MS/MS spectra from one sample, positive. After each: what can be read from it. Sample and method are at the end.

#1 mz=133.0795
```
mz:88.022 int:100 C3H6NS+ (loss of C2H7N)
mz:105.070 int:23
mz:91.054 int:7
```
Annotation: [M+H]+ of C5H12N2S; best candidate, uncertain: Tetramethylthiourea, CN(C)C(=S)N(C)C. Class: Thioureas. Estimated probability 0.54. RT 8.3 min.
Chance of each structure for C5H12N2S [M+H]+: Tetramethylthiourea, CN(C)C(=S)N(C)C, p=54% | something else, p=46%

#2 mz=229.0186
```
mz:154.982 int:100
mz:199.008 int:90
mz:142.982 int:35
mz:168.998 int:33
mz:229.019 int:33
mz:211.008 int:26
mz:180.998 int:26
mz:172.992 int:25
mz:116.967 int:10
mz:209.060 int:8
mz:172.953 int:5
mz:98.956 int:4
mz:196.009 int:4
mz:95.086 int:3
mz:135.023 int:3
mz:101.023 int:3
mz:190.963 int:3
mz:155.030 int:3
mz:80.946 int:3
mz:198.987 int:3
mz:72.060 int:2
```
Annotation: Neutral losses: H2O to 211.008, CH2O to 199.008, C2H4O2 to 168.998. RT 8.3 min.

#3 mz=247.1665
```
mz:124.087 int:100 C6H10N3+
mz:72.081 int:23 C4H10N+
mz:118.086 int:12
mz:84.045 int:10
mz:184.097 int:4
mz:148.087 int:4
mz:130.050 int:3
mz:165.113 int:3
mz:230.103 int:3
mz:83.061 int:2
```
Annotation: Ion formula C12H19N6+; adduct and structure open. A better scan would help confirm this. Estimated probability 0.98. RT 8.3 min.

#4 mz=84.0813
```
mz:84.081 int:100 C5H10N+ (precursor)
mz:56.050 int:11 C3H6N+ (loss of C2H4)
mz:55.055 int:10 C4H7+ (loss of CH3N)
mz:53.003 int:9
mz:53.998 int:3
```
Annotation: Ion formula probably C5H10N+. Estimated probability 0.88. RT 8.4 min.
Chance of each structure for C5H9N [M+H]+: 2-methyl-1-azabicyclo[1.1.1]pentane, CC1C2CN1C2, p=10% | 1,2,3,6-Tetrahydropyridine, C1=CCNCC1, p=7% | 2-Methylbutyronitrile, CCC(C)C#N, p=5% | something else, p=78%

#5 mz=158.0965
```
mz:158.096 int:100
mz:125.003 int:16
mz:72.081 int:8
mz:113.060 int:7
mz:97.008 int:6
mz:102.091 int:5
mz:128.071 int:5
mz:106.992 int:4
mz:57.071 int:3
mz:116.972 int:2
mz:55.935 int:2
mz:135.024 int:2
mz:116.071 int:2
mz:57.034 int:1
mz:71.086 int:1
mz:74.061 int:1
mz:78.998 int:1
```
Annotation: Not annotated. RT 8.3 min.

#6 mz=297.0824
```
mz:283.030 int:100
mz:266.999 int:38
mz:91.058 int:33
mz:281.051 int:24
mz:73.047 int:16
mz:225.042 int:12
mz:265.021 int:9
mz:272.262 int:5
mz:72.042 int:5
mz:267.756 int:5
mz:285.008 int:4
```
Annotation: Probably not a sample metabolite as such: iron adduct ion, FeC10H25O4S+. Estimated probability 0.68. RT 8.3 min.

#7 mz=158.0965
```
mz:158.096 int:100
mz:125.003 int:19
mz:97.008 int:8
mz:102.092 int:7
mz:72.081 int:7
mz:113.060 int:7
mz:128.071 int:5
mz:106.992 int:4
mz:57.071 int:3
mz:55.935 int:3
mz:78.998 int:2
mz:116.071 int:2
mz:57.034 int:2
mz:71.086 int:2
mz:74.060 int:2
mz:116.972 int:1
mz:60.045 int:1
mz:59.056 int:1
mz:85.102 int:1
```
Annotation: No annotation. RT 8.4 min.

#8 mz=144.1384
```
mz:88.076 int:100 C4H10NO+ (loss of C4H8)
mz:70.066 int:34 C4H8N+ (loss of C4H10O)
mz:57.071 int:25 C4H9+ (loss of C4H9NO)
mz:121.966 int:24
mz:144.138 int:12 C8H18NO+ (precursor)
mz:116.972 int:10
mz:62.930 int:7
mz:120.965 int:7
mz:87.946 int:6
mz:66.083 int:5
mz:113.879 int:5
mz:72.933 int:5
```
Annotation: Ion formula probably C8H18NO+. This spectrum alone may not be enough to confirm it. Estimated probability 0.84. RT 8.3 min.

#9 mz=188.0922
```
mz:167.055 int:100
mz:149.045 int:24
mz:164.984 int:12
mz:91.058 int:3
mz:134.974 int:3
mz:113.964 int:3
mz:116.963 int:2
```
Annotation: Reads as siloxane background ion. Estimated probability 0.95. RT 8.3 min.

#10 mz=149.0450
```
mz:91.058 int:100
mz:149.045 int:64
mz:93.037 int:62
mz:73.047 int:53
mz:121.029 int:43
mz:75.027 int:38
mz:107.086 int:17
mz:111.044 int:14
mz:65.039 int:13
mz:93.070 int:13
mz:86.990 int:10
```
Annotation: Small ions: 111.044 C6H7O2+. RT 8.4 min.

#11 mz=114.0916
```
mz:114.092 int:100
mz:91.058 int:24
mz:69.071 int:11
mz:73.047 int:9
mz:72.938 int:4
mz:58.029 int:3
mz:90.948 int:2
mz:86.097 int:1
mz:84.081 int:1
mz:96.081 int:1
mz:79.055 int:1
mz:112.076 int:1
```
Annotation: C6H12NO+; most likely C6H11NO as [M+H]+. No structure assigned. RT 8.4 min.

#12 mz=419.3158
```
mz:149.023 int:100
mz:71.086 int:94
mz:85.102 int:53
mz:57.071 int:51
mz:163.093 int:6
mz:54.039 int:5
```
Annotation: Formula candidates: C26H43O4+ (score 0.82, explains 69%). Top candidate: [M+H]+ of C26H42O4. Under C26H43O4+: fragment formulas: 149.023 C8H5O3+, 85.102 C6H13+, 71.086 C5H11+, 57.071 C4H9+. RT 8.3 min.

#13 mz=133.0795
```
mz:88.022 int:100 C3H6NS+ (loss of C2H7N)
mz:105.070 int:21
mz:91.055 int:5
mz:115.911 int:3
```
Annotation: [M+H]+ of C5H12N2S; best candidate, uncertain: Tetramethylthiourea, CN(C)C(=S)N(C)C. Class: Thioureas. Estimated probability 0.54. RT 8.4 min.
Chance of each structure for C5H12N2S [M+H]+: Tetramethylthiourea, CN(C)C(=S)N(C)C, p=54% | something else, p=46%

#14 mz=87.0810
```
mz:69.071 int:100 C5H9+ (loss of H2O)
mz:87.081 int:20 C5H11O+ (precursor)
mz:56.965 int:18
mz:59.050 int:15 C3H7O+ (loss of C2H4)
mz:55.055 int:13 C4H7+ (loss of CH4O)
mz:53.003 int:8
```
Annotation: C5H11O+; most likely C5H10O as [M+H]+. No structure assigned. Estimated probability 0.89. RT 8.3 min.
Chance of each structure for C5H10O [M+H]+: Pentanal, CCCCC=O, p=28% | Cyclopentanol, OC1CCCC1, p=6% | 1-Penten-3-ol, C=CC(O)CC, p=5% | Tetrahydropyran, C1CCOCC1, p=5% | something else, p=56%

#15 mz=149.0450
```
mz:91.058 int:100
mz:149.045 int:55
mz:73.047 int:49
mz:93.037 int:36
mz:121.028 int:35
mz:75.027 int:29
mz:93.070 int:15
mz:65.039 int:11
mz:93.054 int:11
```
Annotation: Unknown. RT 8.3 min.

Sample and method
Sample origin: Synechococcus elongatus
Instrument: Q Exactive HF
Study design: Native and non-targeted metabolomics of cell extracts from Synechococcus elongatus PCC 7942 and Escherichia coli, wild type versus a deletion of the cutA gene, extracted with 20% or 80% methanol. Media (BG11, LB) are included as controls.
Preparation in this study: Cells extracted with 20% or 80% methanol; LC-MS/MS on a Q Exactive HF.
This injection: extract: 20% methanol; genotype: wild type; strain: PCC 7942
Study: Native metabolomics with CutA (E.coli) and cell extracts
